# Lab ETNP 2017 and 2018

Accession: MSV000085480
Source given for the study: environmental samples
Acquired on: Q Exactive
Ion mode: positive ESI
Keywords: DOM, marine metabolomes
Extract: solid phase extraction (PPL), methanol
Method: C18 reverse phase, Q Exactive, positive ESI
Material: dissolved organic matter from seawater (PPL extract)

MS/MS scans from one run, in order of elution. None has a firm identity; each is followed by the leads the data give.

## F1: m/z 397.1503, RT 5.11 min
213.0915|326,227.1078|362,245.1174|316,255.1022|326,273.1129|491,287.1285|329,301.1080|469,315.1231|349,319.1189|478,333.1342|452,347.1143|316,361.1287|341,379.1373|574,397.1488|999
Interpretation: C19H25O9+; most likely C19H24O9 as [M+H]+. No structure assigned.
Annotated peaks: 213.0915 C14H13O2+; 227.1078 C15H15O2+; 245.1174 C15H17O3+; 255.1022 C16H15O3+; 273.1129 C16H17O4+; 287.1285 C17H19O4+; 301.1080 C17H17O5+ loss of C2H8O4; 315.1231 C18H19O5+ loss of CH6O4; 319.1189 C17H19O6+ loss of C2H6O3; 333.1342 C18H21O6+ loss of CH2O2 + H2O; 361.1287 C19H21O7+ loss of 2 H2O; 397.1488 precursor

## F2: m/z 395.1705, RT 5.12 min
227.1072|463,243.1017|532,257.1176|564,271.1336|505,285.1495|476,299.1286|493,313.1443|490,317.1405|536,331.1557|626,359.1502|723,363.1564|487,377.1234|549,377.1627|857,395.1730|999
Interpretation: C20H27O8+; most likely C20H26O8 as [M+H]+. No structure assigned.
Annotated peaks: 227.1072 C15H15O2+; 243.1017 C15H15O3+; 257.1176 C16H17O3+; 271.1336 C17H19O3+; 285.1495 C18H21O3+; 299.1286 C18H19O4+ loss of C2H8O4; 313.1443 C19H21O4+ loss of CH6O4; 359.1502 C20H23O6+ loss of 2 H2O; 395.1730 precursor

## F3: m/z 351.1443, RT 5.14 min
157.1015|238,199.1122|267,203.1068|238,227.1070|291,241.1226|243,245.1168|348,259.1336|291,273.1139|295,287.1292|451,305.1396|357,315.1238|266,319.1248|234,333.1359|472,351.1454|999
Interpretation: C18H23O7+; most likely C18H22O7 as [M+H]+. No structure assigned.
Annotated peaks: 157.1015 C12H13+; 199.1122 C14H15O+; 203.1068 C13H15O2+; 227.1070 C15H15O2+; 241.1226 C16H17O2+; 245.1168 C15H17O3+; 259.1336 C16H19O3+ loss of C2H4O4; 287.1292 C17H19O4+ loss of CH2O2 + H2O; 305.1396 C17H21O5+ loss of CH2O2; 315.1238 C18H19O5+ loss of 2 H2O; 351.1454 precursor

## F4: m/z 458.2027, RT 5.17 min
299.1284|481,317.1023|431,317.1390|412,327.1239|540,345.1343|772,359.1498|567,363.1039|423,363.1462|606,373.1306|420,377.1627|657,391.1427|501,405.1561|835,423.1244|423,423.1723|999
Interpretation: Ion formula C21H32NO10+; adduct and structure open. This ion alone may not settle the call.

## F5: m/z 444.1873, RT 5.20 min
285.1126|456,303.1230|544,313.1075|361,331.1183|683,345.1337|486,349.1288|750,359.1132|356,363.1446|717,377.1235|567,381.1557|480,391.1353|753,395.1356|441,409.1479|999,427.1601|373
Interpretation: C20H30NO10+; most likely C20H26O10 as [M+NH4]+. No structure assigned.
Annotated peaks: 285.1126 C17H17O4+; 303.1230 C17H19O5+; 313.1075 C18H17O5+; 331.1183 C18H19O6+; 345.1337 C19H21O6+ loss of CH9NO4; 349.1288 C18H21O7+ loss of C2H9NO3; 359.1132 C19H19O7+ loss of CH11NO3; 363.1446 C19H23O7+ loss of CH7NO3; 377.1235 C19H21O8+ loss of CH9NO2; 381.1557 C19H25O8+ loss of CH5NO2; 427.1601 C20H27O10+ loss of NH3

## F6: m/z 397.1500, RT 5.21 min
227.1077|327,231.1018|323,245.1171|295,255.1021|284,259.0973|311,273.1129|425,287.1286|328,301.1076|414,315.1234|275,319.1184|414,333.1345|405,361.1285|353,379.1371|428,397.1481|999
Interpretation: C19H25O9+; most likely C19H24O9 as [M+H]+. No structure assigned.
Annotated peaks: 227.1077 C15H15O2+; 231.1018 C14H15O3+; 245.1171 C15H17O3+; 255.1021 C16H15O3+; 259.0973 C15H15O4+; 273.1129 C16H17O4+; 287.1286 C17H19O4+; 301.1076 C17H17O5+ loss of C2H8O4; 315.1234 C18H19O5+ loss of CH6O4; 319.1184 C17H19O6+ loss of C2H6O3; 333.1345 C18H21O6+ loss of CH2O2 + H2O; 361.1285 C19H21O7+ loss of 2 H2O; 397.1481 precursor

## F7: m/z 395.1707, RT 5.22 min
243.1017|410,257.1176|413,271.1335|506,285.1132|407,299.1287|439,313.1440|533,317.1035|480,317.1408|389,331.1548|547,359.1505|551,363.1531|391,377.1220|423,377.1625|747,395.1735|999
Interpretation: C20H27O8+; most likely C20H26O8 as [M+H]+. No structure assigned.
Annotated peaks: 243.1017 C15H15O3+; 257.1176 C16H17O3+; 271.1335 C17H19O3+; 285.1132 C17H17O4+; 299.1287 C18H19O4+ loss of C2H8O4; 313.1440 C19H21O4+ loss of CH6O4; 317.1035 C17H17O6+ loss of C3H10O2; 331.1548 C19H23O5+ loss of CH2O2 + H2O; 359.1505 C20H23O6+ loss of 2 H2O; 395.1735 precursor

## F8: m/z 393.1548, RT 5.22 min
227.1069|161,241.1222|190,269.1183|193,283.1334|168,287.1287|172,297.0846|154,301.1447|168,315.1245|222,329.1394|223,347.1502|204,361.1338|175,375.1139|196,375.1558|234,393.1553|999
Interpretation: C20H25O8+; most likely C20H24O8 as [M+H]+. No structure assigned.
Annotated peaks: 227.1069 C15H15O2+; 241.1222 C16H17O2+; 269.1183 C17H17O3+; 283.1334 C18H19O3+; 287.1287 C17H19O4+; 301.1447 C18H21O4+ loss of C2H4O4; 329.1394 C19H21O5+ loss of CH2O2 + H2O; 347.1502 C19H23O6+ loss of CH2O2; 393.1553 precursor

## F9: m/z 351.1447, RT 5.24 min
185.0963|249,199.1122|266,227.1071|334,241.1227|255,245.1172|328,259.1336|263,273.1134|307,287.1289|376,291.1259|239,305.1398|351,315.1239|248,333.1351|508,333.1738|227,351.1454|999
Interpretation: C18H23O7+; most likely C18H22O7 as [M+H]+. No structure assigned.
Annotated peaks: 185.0963 C13H13O+; 199.1122 C14H15O+; 227.1071 C15H15O2+; 241.1227 C16H17O2+; 245.1172 C15H17O3+; 259.1336 C16H19O3+ loss of C2H4O4; 273.1134 C16H17O4+ loss of C2H6O3; 287.1289 C17H19O4+ loss of CH2O2 + H2O; 305.1398 C17H21O5+ loss of CH2O2; 315.1239 C18H19O5+ loss of 2 H2O; 351.1454 precursor

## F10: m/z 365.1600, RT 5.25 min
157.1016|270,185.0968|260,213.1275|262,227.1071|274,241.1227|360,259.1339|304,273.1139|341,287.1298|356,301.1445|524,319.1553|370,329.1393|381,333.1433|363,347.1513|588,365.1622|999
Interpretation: C19H25O7+; most likely C19H24O7 as [M+H]+. No structure assigned.
Annotated peaks: 157.1016 C12H13+; 185.0968 C13H13O+; 213.1275 C15H17O+; 227.1071 C15H15O2+; 241.1227 C16H17O2+; 259.1339 C16H19O3+; 301.1445 C18H21O4+ loss of CH2O2 + H2O; 319.1553 C18H23O5+ loss of CH2O2; 329.1393 C19H21O5+ loss of 2 H2O; 365.1622 precursor

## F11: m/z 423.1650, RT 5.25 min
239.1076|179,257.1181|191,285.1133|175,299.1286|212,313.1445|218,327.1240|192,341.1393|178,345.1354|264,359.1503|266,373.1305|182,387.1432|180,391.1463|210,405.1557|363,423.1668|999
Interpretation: C21H27O9+; most likely C21H26O9 as [M+H]+. No structure assigned.
Annotated peaks: 239.1076 C16H15O2+; 257.1181 C16H17O3+; 285.1133 C17H17O4+; 299.1286 C18H19O4+; 313.1445 C19H21O4+; 327.1240 C19H19O5+ loss of C2H8O4; 341.1393 C20H21O5+ loss of CH6O4; 359.1503 C20H23O6+ loss of CH2O2 + H2O; 387.1432 C21H23O7+ loss of 2 H2O; 405.1557 C21H25O8+ loss of H2O; 423.1668 precursor

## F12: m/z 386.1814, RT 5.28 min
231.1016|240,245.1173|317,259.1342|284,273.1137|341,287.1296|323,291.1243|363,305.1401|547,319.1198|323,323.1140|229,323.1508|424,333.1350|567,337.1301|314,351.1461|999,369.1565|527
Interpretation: C18H28NO8+; most likely C18H24O8 as [M+NH4]+. No structure assigned.

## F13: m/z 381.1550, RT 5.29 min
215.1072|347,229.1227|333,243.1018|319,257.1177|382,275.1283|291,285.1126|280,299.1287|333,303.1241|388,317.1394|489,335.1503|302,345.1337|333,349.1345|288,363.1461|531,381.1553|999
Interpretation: C19H25O8+; most likely C19H24O8 as [M+H]+. No structure assigned.
Annotated peaks: 215.1072 C14H15O2+; 229.1227 C15H17O2+; 243.1018 C15H15O3+; 257.1177 C16H17O3+; 275.1283 C16H19O4+; 285.1126 C17H17O4+ loss of C2H8O4; 299.1287 C18H19O4+ loss of CH6O4; 303.1241 C17H19O5+ loss of C2H6O3; 317.1394 C18H21O5+ loss of CH2O2 + H2O; 335.1503 C18H23O6+ loss of CH2O2; 345.1337 C19H21O6+ loss of 2 H2O; 381.1553 precursor

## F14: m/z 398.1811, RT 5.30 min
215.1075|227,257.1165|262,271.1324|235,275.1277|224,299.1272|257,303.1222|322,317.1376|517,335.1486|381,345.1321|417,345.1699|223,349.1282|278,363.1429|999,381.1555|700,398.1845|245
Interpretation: C19H28NO8+; most likely C19H24O8 as [M+NH4]+. No structure assigned.
Annotated peaks: 215.1075 C14H15O2+; 271.1324 C17H19O3+; 275.1277 C16H19O4+; 299.1272 C18H19O4+ loss of CH9NO4; 303.1222 C17H19O5+ loss of C2H9NO3; 335.1486 C18H23O6+ loss of CH5NO2; 349.1282 C18H21O7+ loss of CH7NO; 381.1555 C19H25O8+ loss of NH3; 398.1845 precursor

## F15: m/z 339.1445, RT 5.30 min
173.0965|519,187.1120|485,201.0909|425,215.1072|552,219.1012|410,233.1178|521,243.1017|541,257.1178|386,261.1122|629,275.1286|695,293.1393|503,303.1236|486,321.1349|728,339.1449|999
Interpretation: C17H23O7+; most likely C17H22O7 as [M+H]+. No structure assigned.
Annotated peaks: 173.0965 C12H13O+; 187.1120 C13H15O+; 201.0909 C13H13O2+; 215.1072 C14H15O2+; 219.1012 C13H15O3+; 233.1178 C14H17O3+; 243.1017 C15H15O3+ loss of C2H8O4; 257.1178 C16H17O3+ loss of CH6O4; 261.1122 C15H17O4+ loss of C2H6O3; 275.1286 C16H19O4+ loss of CH2O2 + H2O; 293.1393 C16H21O5+ loss of CH2O2; 303.1236 C17H19O5+ loss of 2 H2O; 339.1449 precursor

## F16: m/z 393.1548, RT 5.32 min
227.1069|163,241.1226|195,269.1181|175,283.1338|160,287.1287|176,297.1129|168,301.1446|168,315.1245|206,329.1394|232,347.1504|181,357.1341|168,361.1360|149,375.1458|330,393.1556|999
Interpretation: C20H25O8+; most likely C20H24O8 as [M+H]+. No structure assigned.
Annotated peaks: 227.1069 C15H15O2+; 241.1226 C16H17O2+; 269.1181 C17H17O3+; 283.1338 C18H19O3+; 287.1287 C17H19O4+; 297.1129 C18H17O4+ loss of C2H8O4; 301.1446 C18H21O4+ loss of C2H4O4; 329.1394 C19H21O5+ loss of CH2O2 + H2O; 347.1504 C19H23O6+ loss of CH2O2; 357.1341 C20H21O6+ loss of 2 H2O; 393.1556 precursor

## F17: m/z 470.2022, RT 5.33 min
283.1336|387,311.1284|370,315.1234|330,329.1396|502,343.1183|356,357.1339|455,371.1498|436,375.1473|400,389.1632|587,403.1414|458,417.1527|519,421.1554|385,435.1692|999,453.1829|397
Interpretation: C22H32NO10+; most likely C22H28O10 as [M+NH4]+. No structure assigned.
Annotated peaks: 311.1284 C19H19O4+; 329.1396 C19H21O5+; 343.1183 C19H19O6+; 357.1339 C20H21O6+; 371.1498 C21H23O6+ loss of CH9NO4

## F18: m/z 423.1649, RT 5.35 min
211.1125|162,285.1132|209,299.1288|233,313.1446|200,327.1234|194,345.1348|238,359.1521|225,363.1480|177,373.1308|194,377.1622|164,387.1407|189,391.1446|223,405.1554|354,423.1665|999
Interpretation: C21H27O9+; most likely C21H26O9 as [M+H]+. No structure assigned.
Annotated peaks: 211.1125 C15H15O+; 285.1132 C17H17O4+; 299.1288 C18H19O4+; 313.1446 C19H21O4+; 327.1234 C19H19O5+ loss of C2H8O4; 345.1348 C19H21O6+ loss of C2H6O3; 405.1554 C21H25O8+ loss of H2O; 423.1665 precursor

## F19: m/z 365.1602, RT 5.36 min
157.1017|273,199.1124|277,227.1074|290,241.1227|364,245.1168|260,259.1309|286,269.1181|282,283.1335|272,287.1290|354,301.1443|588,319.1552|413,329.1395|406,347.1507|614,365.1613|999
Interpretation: C19H25O7+; most likely C19H24O7 as [M+H]+. No structure assigned.
Annotated peaks: 157.1017 C12H13+; 199.1124 C14H15O+; 227.1074 C15H15O2+; 241.1227 C16H17O2+; 245.1168 C15H17O3+; 269.1181 C17H17O3+ loss of C2H8O4; 283.1335 C18H19O3+ loss of CH6O4; 287.1290 C17H19O4+ loss of C2H6O3; 301.1443 C18H21O4+ loss of CH2O2 + H2O; 319.1552 C18H23O5+ loss of CH2O2; 329.1395 C19H21O5+ loss of 2 H2O; 365.1613 precursor

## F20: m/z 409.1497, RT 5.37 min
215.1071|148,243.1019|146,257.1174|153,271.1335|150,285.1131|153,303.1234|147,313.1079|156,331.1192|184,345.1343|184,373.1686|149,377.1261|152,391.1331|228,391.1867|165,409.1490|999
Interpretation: C20H25O9+; most likely C20H24O9 as [M+H]+. No structure assigned.
Annotated peaks: 215.1071 C14H15O2+; 243.1019 C15H15O3+; 257.1174 C16H17O3+; 271.1335 C17H19O3+; 285.1131 C17H17O4+; 303.1234 C17H19O5+; 313.1079 C18H17O5+ loss of C2H8O4; 331.1192 C18H19O6+ loss of C2H6O3; 345.1343 C19H21O6+ loss of CH2O2 + H2O; 409.1490 precursor

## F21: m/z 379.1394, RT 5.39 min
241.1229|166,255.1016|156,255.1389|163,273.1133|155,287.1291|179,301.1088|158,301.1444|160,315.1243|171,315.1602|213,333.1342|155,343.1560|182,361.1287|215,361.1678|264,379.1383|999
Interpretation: Best ion formula, uncertain: C19H23O8+.
Annotated peaks: 241.1229 C16H17O2+; 255.1016 C16H15O3+; 255.1389 C17H19O2+; 273.1133 C16H17O4+; 287.1291 C17H19O4+ loss of C2H4O4; 301.1444 C18H21O4+ loss of CH2O4; 333.1342 C18H21O6+ loss of CH2O2; 361.1287 C19H21O7+ loss of H2O; 379.1383 precursor

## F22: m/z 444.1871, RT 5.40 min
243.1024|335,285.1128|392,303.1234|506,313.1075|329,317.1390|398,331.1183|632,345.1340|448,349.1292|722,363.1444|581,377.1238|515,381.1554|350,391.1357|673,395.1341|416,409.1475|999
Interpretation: C20H30NO10+; most likely C20H26O10 as [M+NH4]+. No structure assigned.
Annotated peaks: 243.1024 C15H15O3+; 285.1128 C17H17O4+; 303.1234 C17H19O5+; 313.1075 C18H17O5+; 317.1390 C18H21O5+; 331.1183 C18H19O6+; 345.1340 C19H21O6+ loss of CH9NO4; 349.1292 C18H21O7+ loss of C2H9NO3; 363.1444 C19H23O7+ loss of CH7NO3; 377.1238 C19H21O8+ loss of CH9NO2; 381.1554 C19H25O8+ loss of CH5NO2; 395.1341 C19H23O9+ loss of CH7NO

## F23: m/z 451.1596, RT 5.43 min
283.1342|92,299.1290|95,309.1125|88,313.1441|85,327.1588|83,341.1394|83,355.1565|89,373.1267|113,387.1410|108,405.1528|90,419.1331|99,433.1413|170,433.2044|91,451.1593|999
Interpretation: Best ion formula, uncertain: C22H27O10+. A better scan would help confirm this.
Annotated peaks: 283.1342 C18H19O3+; 299.1290 C18H19O4+; 309.1125 C19H17O4+; 313.1441 C19H21O4+; 327.1588 C20H23O4+; 341.1394 C20H21O5+; 419.1331 C21H23O9+ loss of CH4O; 451.1593 precursor

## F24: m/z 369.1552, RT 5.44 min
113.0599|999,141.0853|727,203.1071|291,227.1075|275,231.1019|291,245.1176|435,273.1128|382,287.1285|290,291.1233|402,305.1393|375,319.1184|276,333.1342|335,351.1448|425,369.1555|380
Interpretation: C18H25O8+; most likely C18H24O8 as [M+H]+. No structure assigned.
Annotated peaks: 113.0599 C6H9O2+; 203.1071 C13H15O2+; 227.1075 C15H15O2+; 231.1019 C14H15O3+; 245.1176 C15H17O3+; 273.1128 C16H17O4+ loss of C2H8O4; 287.1285 C17H19O4+ loss of CH6O4; 291.1233 C16H19O5+ loss of C2H6O3; 305.1393 C17H21O5+ loss of CH2O2 + H2O; 319.1184 C17H19O6+ loss of CH6O2; 333.1342 C18H21O6+ loss of 2 H2O; 351.1448 C18H23O7+ loss of H2O; 369.1555 precursor

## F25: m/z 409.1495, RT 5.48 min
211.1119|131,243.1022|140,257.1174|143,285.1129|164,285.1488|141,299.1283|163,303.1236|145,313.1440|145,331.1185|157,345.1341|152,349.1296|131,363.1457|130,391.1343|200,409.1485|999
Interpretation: C20H25O9+; most likely C20H24O9 as [M+H]+. No structure assigned.
Annotated peaks: 211.1119 C15H15O+; 243.1022 C15H15O3+; 257.1174 C16H17O3+; 285.1129 C17H17O4+; 285.1488 C18H21O3+; 299.1283 C18H19O4+; 303.1236 C17H19O5+; 313.1440 C19H21O4+ loss of CH4O5; 331.1185 C18H19O6+ loss of C2H6O3; 345.1341 C19H21O6+ loss of CH2O2 + H2O; 349.1296 C18H21O7+ loss of C2H4O2; 409.1485 precursor

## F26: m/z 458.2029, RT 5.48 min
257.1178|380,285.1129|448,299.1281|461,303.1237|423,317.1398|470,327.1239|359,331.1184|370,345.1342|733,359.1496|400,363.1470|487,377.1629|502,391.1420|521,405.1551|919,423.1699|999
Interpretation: C21H32NO10+; most likely C21H28O10 as [M+NH4]+. No structure assigned.
Annotated peaks: 299.1281 C18H19O4+; 317.1398 C18H21O5+; 327.1239 C19H19O5+; 331.1184 C18H19O6+; 345.1342 C19H21O6+; 359.1496 C20H23O6+ loss of CH9NO4; 405.1551 C21H25O8+ loss of 2 H2O + NH3

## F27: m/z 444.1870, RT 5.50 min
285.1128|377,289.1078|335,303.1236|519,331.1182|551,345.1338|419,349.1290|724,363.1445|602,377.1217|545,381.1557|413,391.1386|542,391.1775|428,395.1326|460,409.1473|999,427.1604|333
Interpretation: C20H30NO10+; most likely C20H26O10 as [M+NH4]+. No structure assigned.
Annotated peaks: 285.1128 C17H17O4+; 303.1236 C17H19O5+; 331.1182 C18H19O6+; 345.1338 C19H21O6+ loss of CH9NO4; 349.1290 C18H21O7+ loss of C2H9NO3; 363.1445 C19H23O7+ loss of CH7NO3; 381.1557 C19H25O8+ loss of CH5NO2; 391.1386 C20H23O8+ loss of 2 H2O + NH3; 427.1604 C20H27O10+ loss of NH3

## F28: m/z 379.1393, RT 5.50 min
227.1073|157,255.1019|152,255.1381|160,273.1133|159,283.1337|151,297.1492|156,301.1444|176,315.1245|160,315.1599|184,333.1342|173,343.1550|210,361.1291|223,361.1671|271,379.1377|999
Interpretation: Best ion formula, uncertain: C19H23O8+.
Annotated peaks: 227.1073 C15H15O2+; 255.1019 C16H15O3+; 255.1381 C17H19O2+; 273.1133 C16H17O4+; 283.1337 C18H19O3+ loss of CH4O5; 301.1444 C18H21O4+ loss of CH2O4; 333.1342 C18H21O6+ loss of CH2O2; 361.1291 C19H21O7+ loss of H2O; 379.1377 precursor

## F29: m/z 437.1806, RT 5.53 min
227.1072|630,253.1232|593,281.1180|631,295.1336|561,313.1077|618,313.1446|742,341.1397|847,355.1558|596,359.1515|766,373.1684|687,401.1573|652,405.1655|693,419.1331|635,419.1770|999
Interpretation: C22H29O9+; most likely C22H28O9 as [M+H]+. No structure assigned.
Annotated peaks: 227.1072 C15H15O2+; 253.1232 C17H17O2+; 295.1336 C19H19O3+; 313.1446 C19H21O4+; 341.1397 C20H21O5+ loss of C2H8O4
